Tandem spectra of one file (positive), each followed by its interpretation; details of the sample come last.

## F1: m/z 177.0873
    102.0551[100%] (C4H8NO2+ (*CCNCC(=O)O))
    56.0500[23%] (C3H6N+)
    177.0873[11%] (precursor)
    131.0819[7%] (C5H11N2O2+ loss of CH2O2)
    103.0585[5%]
    119.0494[5%]
    159.0765[4%] (C6H11N2O3+ loss of H2O)
    160.0606[4%]
    132.0659[3%]
    58.0656[3%]
    91.0543[2%]
Interpretation: [M+H]+ of C6H12N2O4, probably Ethylenediaminediacetic acid, O=C(O)CNCCNCC(=O)O. RT = 161 s.
Possible structures for C6H12N2O4 [M+H]+ (probability): Ethylenediaminediacetic acid, O=C(O)CNCCNCC(=O)O, p=72%; 2-[2-aminoethyl(carboxymethyl)amino]acetic acid, NCCN(CC(=O)O)CC(=O)O, p=11%; not listed, p=17%

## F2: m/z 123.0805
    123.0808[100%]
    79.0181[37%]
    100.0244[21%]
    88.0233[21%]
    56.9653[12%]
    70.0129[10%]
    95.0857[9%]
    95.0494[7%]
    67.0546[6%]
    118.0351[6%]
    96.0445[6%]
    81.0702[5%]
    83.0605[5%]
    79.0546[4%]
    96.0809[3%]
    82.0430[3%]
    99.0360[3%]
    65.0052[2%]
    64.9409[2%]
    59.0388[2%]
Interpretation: Likely formula C8H10O ([M+H]+, ion C8H11O+). RT = 179 s

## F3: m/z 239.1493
    73.0287[100%] (C3H5O2+)
    89.0598[92%] (C4H9O2+ (*CCOCCO))
    195.1232[69%] (C8H19O5+ loss of C2H4O)
    133.0863[53%] (C6H13O3+ (*CCOCCOCCO))
    181.0498[17%]
    223.1176[14%] (C9H19O6+ loss of CH4)
    60.0812[14%]
    151.0966[8%] (C6H15O4+ (*OCCOCCOCCO))
    177.1124[8%] (C8H17O4+ (*CCOCCOCCOCCO))
    137.0601[7%] (C8H9O2+)
    109.0650[6%] (C7H9O+)
    58.0656[6%]
    239.1501[5%] (precursor)
    135.0441[5%]
    97.0653[3%]
    124.8436[3%]
    107.0704[3%]
    88.8899[3%]
    108.9637[3%]
    101.0599[3%]
    76.1071[3%]
    153.8927[3%]
    81.0702[2%]
Interpretation: [M+H]+ of C10H22O6, probably pentaethylene glycol, OCCOCCOCCOCCOCCO. RT = 169 s.
Possible structures for C10H22O6 [M+H]+ (probability): pentaethylene glycol, OCCOCCOCCOCCOCCO, p=86%; not listed, p=14%

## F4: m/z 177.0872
    102.0551[100%] (C4H8NO2+ (*CCNCC(=O)O))
    56.0500[29%] (C3H6N+)
    177.0873[11%] (precursor)
    131.0819[8%] (C5H11N2O2+ loss of CH2O2)
    159.0766[5%] (C6H11N2O3+ loss of H2O)
    103.0584[5%]
    119.0495[4%]
    160.0607[3%]
    132.0658[3%]
    58.0656[2%]
Interpretation: [M+H]+ of C6H12N2O4, probably Ethylenediaminediacetic acid, O=C(O)CNCCNCC(=O)O. RT = 182 s.
Possible structures for C6H12N2O4 [M+H]+ (probability): Ethylenediaminediacetic acid, O=C(O)CNCCNCC(=O)O, p=72%; 2-[2-aminoethyl(carboxymethyl)amino]acetic acid, NCCN(CC(=O)O)CC(=O)O, p=11%; not listed, p=17%

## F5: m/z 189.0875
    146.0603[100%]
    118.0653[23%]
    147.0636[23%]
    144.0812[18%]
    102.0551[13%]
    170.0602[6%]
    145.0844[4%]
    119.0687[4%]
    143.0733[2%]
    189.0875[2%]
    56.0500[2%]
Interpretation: Ion formula C7H13N2O4+; adduct and structure open. A better scan would help confirm this. Some main peaks are unassigned, so the spectrum may be mixed. RT = 163 s

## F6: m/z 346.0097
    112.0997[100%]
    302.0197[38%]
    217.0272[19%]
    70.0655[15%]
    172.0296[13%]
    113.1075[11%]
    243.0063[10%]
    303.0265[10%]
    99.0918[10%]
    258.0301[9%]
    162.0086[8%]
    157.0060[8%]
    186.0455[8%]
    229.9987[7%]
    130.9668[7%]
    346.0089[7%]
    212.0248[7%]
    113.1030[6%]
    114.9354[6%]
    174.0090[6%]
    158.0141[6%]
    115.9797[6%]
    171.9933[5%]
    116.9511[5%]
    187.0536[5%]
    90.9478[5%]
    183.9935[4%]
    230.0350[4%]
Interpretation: Reads as iron adduct ion (FeC10H14N2O8+). A better scan would help confirm this. RT = 180 s

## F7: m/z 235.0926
    102.0551[100%] (C4H8NO2+ (*CCNCC(=O)O))
    160.0606[35%] (C6H10NO4+ (*CCN(CC(=O)O)CC(=O)O))
    132.0659[30%] (C5H10NO3+)
    235.0927[27%] (precursor)
    56.0500[23%] (C3H6N+)
    189.0875[21%] (C7H13N2O4+ loss of CH2O2)
    217.0821[14%] (C8H13N2O5+ loss of H2O)
    103.0585[4%]
    86.0602[3%]
    143.0818[3%]
    161.0639[3%]
    114.0552[3%]
    88.0394[3%]
Interpretation: [M+H]+ of C8H14N2O6, probably Ethylenediaminetriacetic acid, O=C(O)CNCCN(CC(=O)O)CC(=O)O. RT = 177 s.
Possible structures for C8H14N2O6 [M+H]+ (probability): Ethylenediaminetriacetic acid, O=C(O)CNCCN(CC(=O)O)CC(=O)O, p=71%; not listed, p=29%

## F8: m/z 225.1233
    161.1075[100%] (C10H13N2+ loss of CH2O2 + H2O)
    134.0968[97%] (C9H12N+ loss of C2H5NO3)
    165.0550[71%] (C9H9O3+ loss of C2H8N2)
    93.0700[56%] (C7H9+)
    121.0650[44%] (C8H9O+)
    151.0393[38%] (C8H7O3+ loss of C3H10N2)
    58.0656[29%] (C3H8N+)
    197.1289[23%] (C10H17N2O2+ loss of CO)
    84.0809[16%] (C5H10N+)
    209.1291[16%]
    79.0544[13%] (C6H7+)
    100.1121[12%] (C6H14N+)
    90.9767[11%]
    60.0813[11%] (C3H10N+)
    84.9600[10%]
    166.0579[10%]
    162.0074[10%]
    225.1233[10%] (precursor)
    125.0712[9%] (C6H9N2O+)
    91.0542[8%] (C7H7+)
    122.0683[7%]
    119.0493[7%] (C8H7O+)
    161.9702[7%]
    130.0868[7%] (C6H12NO2+ loss of C5H5NO)
    135.1003[6%]
    179.1184[6%] (C10H15N2O+ loss of CH2O2)
    193.8945[6%]
    143.9974[6%]
Interpretation: Ion formula C11H17N2O3+; adduct and structure open. A better scan would help confirm this. RT = 174 s

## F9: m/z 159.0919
    159.0919[100%] (precursor)
    132.0811[74%] (C9H10N+ loss of HCN)
    118.0653[22%] (C8H8N+ loss of C2H3N)
    129.0662[18%]
    130.0655[15%] (C9H8N+ loss of CH3N)
    132.0659[13%]
    142.0655[9%] (C10H8N+ loss of NH3)
    133.0844[6%]
    102.0551[6%]
    114.0552[5%]
    72.0811[5%]
    113.9639[5%]
    86.0602[5%]
    88.0394[3%]
    58.0656[3%]
    117.0575[3%]
    130.0502[3%]
    115.0545[2%]
    131.0689[2%]
    56.0500[2%]
    74.0604[2%]
    60.0449[2%]
    116.0708[2%]
Interpretation: Likely formula C10H10N2 ([M+H]+, ion C10H11N2+). RT = 163 s.
Possible structures for C10H10N2 [M+H]+ (probability): 1,2,3,4-tetrahydropyrrolo[2,3-b]indole, c1ccc2c3c([nH]c2c1)NCC3, p=7%; 3-(aziridin-2-yl)-1H-indole, c1ccc2c(C3CN3)c[nH]c2c1, p=5%; 2-(1H-indol-3-yl)ethanimine, N=CCc1c[nH]c2ccccc12, p=4%; not listed, p=84%

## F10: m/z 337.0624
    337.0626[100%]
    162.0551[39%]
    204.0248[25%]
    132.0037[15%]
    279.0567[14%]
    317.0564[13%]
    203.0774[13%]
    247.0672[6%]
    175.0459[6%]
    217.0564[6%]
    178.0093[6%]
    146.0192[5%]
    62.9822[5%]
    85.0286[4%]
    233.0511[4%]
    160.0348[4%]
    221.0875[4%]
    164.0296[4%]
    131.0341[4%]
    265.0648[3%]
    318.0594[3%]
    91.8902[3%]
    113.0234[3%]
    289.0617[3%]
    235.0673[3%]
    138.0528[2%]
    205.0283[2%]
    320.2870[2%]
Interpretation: Precursor loses HF to 317.0564. By mass alone: 131.0341 C5H7O4+, 113.0234 C5H5O3+, 85.0286 C4H5O2+. No confident formula. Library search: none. RT = 188 s

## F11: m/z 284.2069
    239.1490[100%] (C10H23O6+ loss of C2H7N)
    89.0598[79%] (C4H9O2+)
    133.0863[64%] (C6H13O3+)
    240.1529[13%]
    151.0968[6%] (C6H15O4+)
    177.1125[5%]
    134.0897[5%]
    90.0631[4%]
    195.1236[4%]
    284.2057[3%] (precursor)
    95.0859[3%]
    268.1400[3%]
    100.8817[2%]
    186.9330[2%]
    225.1537[2%]
    114.9896[2%]
    153.0338[2%]
Interpretation: Tentatively 3,6,9,12,15-Pentaoxaheptadecan-1-ol, CCOCCOCCOCCOCCOCCO (C12H26O6, [M+NH4]+). RT = 160 s.
Possible structures for C12H26O6 [M+NH4]+ (probability): 3,6,9,12,15-Pentaoxaheptadecan-1-ol, CCOCCOCCOCCOCCOCCO, p=55%; not listed, p=45%

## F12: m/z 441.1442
    204.0441[100%]
    441.1440[73%] (precursor)
    124.0872[68%] (C6H10N3+ (*Nc1nc(C)cc(C)n1))
    108.0445[55%] (C6H6NO+)
    94.0652[38%] (C6H8N+)
    254.1024[15%] (C12H16NO5+ (*c1ccc(NC2OC(CO)C(O)C(O)C2O)cc1))
    85.0285[12%] (C4H5O2+)
    279.0908[12%]
    156.0116[12%] (C6H6NO2S+)
    118.0653[12%] (C8H8N+)
    124.0396[10%] (C6H6NO2+)
    92.0495[10%] (C6H6N+)
    122.0602[9%] (C7H8NO+)
    318.0641[8%] (C12H16NO7S+ (*S(=O)(=O)c1ccc(NC2OC(CO)C(O)C(O)C2O)cc1))
    122.0716[7%] (C6H8N3+ (*Nc1nc(C)cc(C)n1))
    97.0285[7%] (C5H5O2+)
    321.1019[7%]
    205.0480[7%]
    106.0653[6%] (C7H8N+)
    238.1073[6%] (C12H16NO4+)
    160.0758[5%] (C10H10NO+)
    93.0574[5%]
    127.0394[5%] (C6H7O3+)
    136.0762[5%] (C8H10NO+)
    134.0605[5%] (C8H8NO+)
    145.0498[4%] (C6H9O4+)
    98.0363[4%]
    336.0742[4%]
Interpretation: [M+H]+ of C18H24N4O7S, probably Cc1cc(C)nc(NS(=O)(=O)c2ccc(NC3OC(CO)C(O)C(O)C3O)cc2)n1. RT = 166 s.
Possible structures for C18H24N4O7S [M+H]+ (probability): Cc1cc(C)nc(NS(=O)(=O)c2ccc(NC3OC(CO)C(O)C(O)C3O)cc2)n1, p=72%; not listed, p=28%

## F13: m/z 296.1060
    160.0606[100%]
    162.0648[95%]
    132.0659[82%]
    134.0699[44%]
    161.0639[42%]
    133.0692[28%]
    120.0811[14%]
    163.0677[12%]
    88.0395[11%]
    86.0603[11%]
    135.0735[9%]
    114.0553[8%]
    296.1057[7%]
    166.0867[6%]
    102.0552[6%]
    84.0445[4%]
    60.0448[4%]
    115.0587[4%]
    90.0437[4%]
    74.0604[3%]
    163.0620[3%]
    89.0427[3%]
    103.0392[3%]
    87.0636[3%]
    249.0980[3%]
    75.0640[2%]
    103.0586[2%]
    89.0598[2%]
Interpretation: By mass alone: 132.0659 C5H10NO3+, 120.0811 C8H10N+, 114.0553 C5H8NO2+, 102.0552 C4H8NO2+, 88.0395 C3H6NO2+, 86.0603 C4H8NO+. No confident formula. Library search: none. RT = 179 s

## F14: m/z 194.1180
    194.1181[100%] (precursor)
    135.0443[51%] (C8H7O2+ loss of C3H9N)
    149.0600[17%] (C9H9O2+ loss of C2H7N)
    58.0656[15%] (C3H8N+)
    72.0811[14%] (C4H10N+)
    89.0597[11%]
    149.9615[8%]
    172.9776[6%]
    126.9722[6%]
    170.9736[6%]
    130.0171[5%]
    91.8897[5%]
    91.8923[4%]
    136.0477[4%]
    131.9512[4%]
    141.9708[4%]
    125.9643[3%]
    119.9511[3%]
    59.0497[3%] (C3H7O+)
    144.9831[2%]
    103.9563[2%]
    121.1017[2%] (C9H13+ loss of C2H3NO2)
    187.1359[2%]
    163.0346[2%]
    133.0862[2%]
    163.0667[2%]
    73.0844[2%]
    72.9693[2%]
Interpretation: Tentative composition C11H16NO2+. RT = 181 s.
Possible structures for C11H16NO2 [M]+ (probability): (3-carboxyphenyl)methyl-trimethylazanium, C[N+](C)(C)Cc1cccc(C(=O)O)c1, p=46%; (4-carboxyphenyl)methyl-trimethylazanium, C[N+](C)(C)Cc1ccc(C(=O)O)cc1, p=5%; not listed, p=49%

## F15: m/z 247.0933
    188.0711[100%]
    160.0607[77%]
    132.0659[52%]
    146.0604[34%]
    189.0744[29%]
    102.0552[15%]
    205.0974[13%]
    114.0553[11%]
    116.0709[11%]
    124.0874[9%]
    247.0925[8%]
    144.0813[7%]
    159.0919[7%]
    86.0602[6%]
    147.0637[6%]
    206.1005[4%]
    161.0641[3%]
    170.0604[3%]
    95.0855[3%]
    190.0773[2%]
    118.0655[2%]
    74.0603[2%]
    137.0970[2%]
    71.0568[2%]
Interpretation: Ion formula C9H15N2O6+; adduct and structure open. A better scan would help confirm this. RT = 162 s

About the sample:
Organism or sample type: Rattus norvegicus
Acquired on: Q Exactive
Sex: female
Dataset: Nicotine Feeding Response Metabolomics
Keywords: nicotine, untargetted metabolomics
